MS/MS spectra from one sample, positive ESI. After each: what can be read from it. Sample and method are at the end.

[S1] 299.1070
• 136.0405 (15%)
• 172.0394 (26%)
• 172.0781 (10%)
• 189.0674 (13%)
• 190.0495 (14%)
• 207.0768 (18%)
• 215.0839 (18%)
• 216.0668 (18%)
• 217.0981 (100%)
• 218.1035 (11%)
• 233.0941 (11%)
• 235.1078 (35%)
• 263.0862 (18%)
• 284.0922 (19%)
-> Reads as metal adduct ion. Estimated probability 0.59. Retention 30 s.

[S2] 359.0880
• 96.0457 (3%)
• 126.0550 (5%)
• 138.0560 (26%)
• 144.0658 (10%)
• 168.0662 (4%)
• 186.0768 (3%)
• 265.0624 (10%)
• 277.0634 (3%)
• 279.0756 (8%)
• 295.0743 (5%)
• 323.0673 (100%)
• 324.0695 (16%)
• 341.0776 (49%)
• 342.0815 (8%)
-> C17H15N2O7+; most likely C17H14N2O7 as [M+H]+. No structure assigned. Estimated probability 0.82. Retention 40 s.
Peaks:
- 126.0550: C6H8NO2+
- 138.0560: C7H8NO2+
- 265.0624: C15H9N2O3+ loss of C2H6O4
- 295.0743: C16H11N2O4+ loss of CH2O2 + H2O
- 323.0673: C17H11N2O5+ loss of 2 H2O
- 341.0776: C17H13N2O6+ loss of H2O

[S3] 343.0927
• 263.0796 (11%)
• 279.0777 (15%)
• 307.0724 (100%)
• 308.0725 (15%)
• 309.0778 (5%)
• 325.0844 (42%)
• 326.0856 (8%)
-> C17H15N2O6+; most likely C17H14N2O6 as [M+H]+. No structure assigned. Estimated probability 0.86. Retention 134 s.
Peaks:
- 263.0796: C13H13NO5+•
- 279.0777: C16H11N2O3+ loss of CH2O2 + H2O
- 307.0724: C17H11N2O4+ loss of 2 H2O
- 325.0844: C17H13N2O5+ loss of H2O

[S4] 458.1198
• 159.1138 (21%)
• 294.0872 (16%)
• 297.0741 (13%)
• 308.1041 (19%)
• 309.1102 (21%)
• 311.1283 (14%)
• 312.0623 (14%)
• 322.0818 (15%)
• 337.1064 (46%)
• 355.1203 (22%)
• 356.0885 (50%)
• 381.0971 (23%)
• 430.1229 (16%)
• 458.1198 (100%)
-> Mass differences fit C6H10O4 to 312.0623. Formula: undetermined. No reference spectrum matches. Retention 151 s.

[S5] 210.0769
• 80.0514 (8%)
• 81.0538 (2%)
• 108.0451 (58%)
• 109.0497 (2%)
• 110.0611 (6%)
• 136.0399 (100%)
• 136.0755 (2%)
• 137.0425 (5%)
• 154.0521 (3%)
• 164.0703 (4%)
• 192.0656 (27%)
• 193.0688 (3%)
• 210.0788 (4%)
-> [M+H]+ of C10H11NO4, probably 2-hydroxy-5-(propanoylamino)benzoic acid, CCC(=O)Nc1ccc(O)c(C(=O)O)c1. Class: Benzene and substituted derivatives. Estimated probability 0.79. Retention 160 s.
Possible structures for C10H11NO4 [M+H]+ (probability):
- 2-hydroxy-5-(propanoylamino)benzoic acid, CCC(=O)Nc1ccc(O)c(C(=O)O)c1 0.79
- not listed 0.21
Peaks:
- 108.0451: C6H6NO+
- 110.0611: C6H8NO+
- 136.0399: C7H6NO2+ loss of C3H6O2
- 164.0703: C9H10NO2+ loss of CH2O2
- 192.0656: C10H10NO3+ loss of H2O
- 210.0788: C10H12NO4+ precursor

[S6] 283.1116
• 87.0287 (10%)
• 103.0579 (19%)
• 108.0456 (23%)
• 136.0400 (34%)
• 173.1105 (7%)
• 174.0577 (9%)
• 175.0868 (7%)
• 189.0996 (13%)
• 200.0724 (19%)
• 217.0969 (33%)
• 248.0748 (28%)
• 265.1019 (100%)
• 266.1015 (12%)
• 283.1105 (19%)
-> C13H19N2O3S+; most likely C13H18N2O3S as [M+H]+. No structure assigned. Class: Benzene and substituted derivatives. Estimated probability 0.87. Retention 166 s.
Peaks:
- 103.0579: C5H11S+
- 108.0456: C6H6NO+
- 136.0400: C7H6NO2+
- 175.0868: C10H11N2O+
- 200.0724: C12H10NO2+ loss of CH9NOS
- 217.0969: C12H13N2O2+ loss of CH6OS
- 248.0748: C13H14NO2S+ loss of H2O + NH3
- 265.1019: C13H17N2O2S+ loss of H2O
- 283.1105: C13H19N2O3S+ precursor

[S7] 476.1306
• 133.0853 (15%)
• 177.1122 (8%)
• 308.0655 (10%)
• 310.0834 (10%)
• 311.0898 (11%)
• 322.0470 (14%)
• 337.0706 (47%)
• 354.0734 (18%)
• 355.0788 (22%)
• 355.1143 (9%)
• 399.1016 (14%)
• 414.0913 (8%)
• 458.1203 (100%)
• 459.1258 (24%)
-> Mass differences fit H2O to 458.1203. Formula: undetermined. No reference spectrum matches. Retention 184 s.

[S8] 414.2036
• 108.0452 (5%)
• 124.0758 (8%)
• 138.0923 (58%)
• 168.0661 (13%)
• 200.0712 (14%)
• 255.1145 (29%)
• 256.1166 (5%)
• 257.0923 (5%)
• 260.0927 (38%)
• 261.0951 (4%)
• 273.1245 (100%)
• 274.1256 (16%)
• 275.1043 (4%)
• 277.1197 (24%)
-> Candidate ion formulas, none certain: C22H28N3O5+, score 0.44. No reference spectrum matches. Retention 189 s.

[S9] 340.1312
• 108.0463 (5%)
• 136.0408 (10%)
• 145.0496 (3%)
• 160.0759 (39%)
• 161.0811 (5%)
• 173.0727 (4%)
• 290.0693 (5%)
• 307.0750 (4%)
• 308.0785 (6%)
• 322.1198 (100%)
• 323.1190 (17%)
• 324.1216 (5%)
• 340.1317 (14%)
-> C18H18N3O4+; most likely C18H17N3O4 as [M+H]+. No structure assigned. Estimated probability 0.72. Retention 203 s.
Peaks:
- 136.0408: C7H6NO2+
- 160.0759: C10H10NO+
- 173.0727: C10H9N2O+
- 322.1198: C18H16N3O3+ loss of H2O
- 340.1317: C18H18N3O4+ precursor

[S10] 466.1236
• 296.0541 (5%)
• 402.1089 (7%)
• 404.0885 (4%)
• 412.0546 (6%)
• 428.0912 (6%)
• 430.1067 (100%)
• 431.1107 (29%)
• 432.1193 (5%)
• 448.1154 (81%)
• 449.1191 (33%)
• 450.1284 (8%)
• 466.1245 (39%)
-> Mass differences fit H2O to 448.1154. Formula: undetermined. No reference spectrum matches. Retention 204 s.

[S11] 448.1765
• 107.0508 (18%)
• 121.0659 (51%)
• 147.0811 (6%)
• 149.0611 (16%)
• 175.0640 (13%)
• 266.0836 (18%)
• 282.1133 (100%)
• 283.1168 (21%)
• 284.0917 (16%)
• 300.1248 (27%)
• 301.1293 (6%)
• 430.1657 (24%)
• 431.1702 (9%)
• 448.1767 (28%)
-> C26H26NO6+; most likely C26H25NO6 as [M+H]+. No structure assigned. Estimated probability 0.71. Retention 305 s.
Peaks:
- 121.0659: C8H9O+
- 147.0811: C10H11O+
- 149.0611: C9H9O2+
- 175.0640: C10H9NO2+•
- 266.0836: C16H12NO3+
- 282.1133: C17H16NO3+
- 284.0917: C16H14NO4+
- 300.1248: C17H18NO4+
- 430.1657: C26H24NO5+ loss of H2O
- 448.1767: C26H26NO6+ precursor

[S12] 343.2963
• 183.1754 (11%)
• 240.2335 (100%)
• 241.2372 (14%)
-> Composition C19H39N2O3+; not identified further. Class: Carboxylic acids and derivatives. Estimated probability 1.00. Retention 309 s.
Peaks:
- 183.1754: C12H23O+
- 240.2335: C15H30NO+

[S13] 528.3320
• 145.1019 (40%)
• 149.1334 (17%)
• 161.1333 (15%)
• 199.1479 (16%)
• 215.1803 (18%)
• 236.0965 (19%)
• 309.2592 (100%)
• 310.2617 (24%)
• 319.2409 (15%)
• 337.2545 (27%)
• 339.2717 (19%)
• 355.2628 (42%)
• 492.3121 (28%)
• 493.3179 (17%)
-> C31H46NO6+; most likely C31H45NO6 as [M+H]+. No structure assigned. Class: Steroids and steroid derivatives. Estimated probability 0.89. Retention 349 s.
Possible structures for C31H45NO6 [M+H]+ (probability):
- CC(CCC(=O)Nc1ccc(O)c(C(=O)O)c1)C1CCC2C3CCC4CC(O)CCC4(C)C3CC(O)C12C (in silico) 0.15
- CC(CCC(=O)Nc1ccc(O)c(C(=O)O)c1)C1CCC2C3C(O)CC4CC(O)CCC4(C)C3CCC12C 0.06
- not listed 0.79
Peaks:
- 145.1019: C11H13+
- 149.1334: C11H17+
- 161.1333: C12H17+
- 199.1479: C15H19+
- 215.1803: C16H23+
- 309.2592: C23H33+
- 337.2545: C24H33O+
- 339.2717: C24H35O+
- 355.2628: C24H35O2+
- 492.3121: C31H42NO4+ loss of 2 H2O
- 493.3179: C31H43NO4+•

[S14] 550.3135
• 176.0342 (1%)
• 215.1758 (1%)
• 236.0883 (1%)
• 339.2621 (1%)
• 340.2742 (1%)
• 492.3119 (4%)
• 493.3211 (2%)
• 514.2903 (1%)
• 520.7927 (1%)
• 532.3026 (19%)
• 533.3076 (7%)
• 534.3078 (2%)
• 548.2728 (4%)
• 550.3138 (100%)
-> C31H45NNaO6+; most likely C31H45NO6 as [M+Na]+. No structure assigned. Class: Steroids and steroid derivatives. This scan alone may not settle the call. Estimated probability 0.91. Retention 368 s.
Possible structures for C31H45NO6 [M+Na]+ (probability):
- CC(CCC(=O)Nc1ccc(O)c(C(=O)O)c1)C1CCC2C3C(O)CC4CC(O)CCC4(C)C3CCC12C 0.10
- CC(CCC(=O)Nc1ccc(O)c(C(=O)O)c1)C1CCC2C3CCC4CC(O)CCC4(C)C3CC(O)C12C (in silico) 0.10
- CC(CCC(=O)c1ccc(O)c(C(=O)O)c1N)C1CCC2C3C(O)CC4CC(O)CCC4(C)C3CCC12C 0.03
- not listed 0.77
Peaks:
- 176.0342: C9H6NO3+
- 532.3026: C31H43NNaO5+ loss of H2O
- 550.3138: C31H45NNaO6+ precursor

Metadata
Sample origin: Homo sapiens
Instrument: impact
Treatment: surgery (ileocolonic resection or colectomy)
Clinical group: Crohn's disease
Material: feces
Study: SEED Grants - IBD Fecal
Accession: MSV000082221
